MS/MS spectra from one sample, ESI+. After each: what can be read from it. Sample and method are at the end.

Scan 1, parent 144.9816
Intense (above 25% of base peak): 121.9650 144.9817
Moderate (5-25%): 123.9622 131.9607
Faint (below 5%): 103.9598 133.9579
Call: Likely inorganic or metal-containing ion. Estimated probability 0.80. Observed at 13.6 min.

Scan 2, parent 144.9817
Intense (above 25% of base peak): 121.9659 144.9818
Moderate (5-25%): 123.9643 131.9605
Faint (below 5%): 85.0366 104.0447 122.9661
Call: Likely inorganic or metal-containing ion. Estimated probability 0.80. Observed at 13.6 min.

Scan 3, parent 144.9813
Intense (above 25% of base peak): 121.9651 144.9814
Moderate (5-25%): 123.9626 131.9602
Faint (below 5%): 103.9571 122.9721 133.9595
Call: Likely inorganic or metal-containing ion. Estimated probability 0.80. Observed at 13.6 min.

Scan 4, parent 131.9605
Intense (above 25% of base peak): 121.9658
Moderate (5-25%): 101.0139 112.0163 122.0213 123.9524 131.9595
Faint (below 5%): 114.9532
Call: Likely inorganic or metal-containing ion. This scan alone may not settle the call. Estimated probability 0.75. Observed at 13.6 min.

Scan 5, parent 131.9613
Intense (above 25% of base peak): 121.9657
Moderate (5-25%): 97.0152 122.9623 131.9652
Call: Likely inorganic or metal-containing ion. This scan alone may not settle the call. Estimated probability 0.76. Observed at 13.6 min.

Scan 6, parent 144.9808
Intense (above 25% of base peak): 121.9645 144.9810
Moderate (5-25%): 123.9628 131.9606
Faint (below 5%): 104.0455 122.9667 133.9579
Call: Likely inorganic or metal-containing ion. Estimated probability 0.80. Observed at 13.6 min.

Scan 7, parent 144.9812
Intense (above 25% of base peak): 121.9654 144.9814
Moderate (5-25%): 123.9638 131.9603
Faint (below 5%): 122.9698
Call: Likely inorganic or metal-containing ion. Estimated probability 0.80. Observed at 13.6 min.

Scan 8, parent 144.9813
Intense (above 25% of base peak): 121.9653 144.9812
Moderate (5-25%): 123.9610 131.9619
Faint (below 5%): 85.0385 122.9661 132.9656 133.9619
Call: Likely inorganic or metal-containing ion. Estimated probability 0.80. Observed at 13.6 min.

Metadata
Organism or sample type: Citrus medica
MS platform: maXis 4G
Sample: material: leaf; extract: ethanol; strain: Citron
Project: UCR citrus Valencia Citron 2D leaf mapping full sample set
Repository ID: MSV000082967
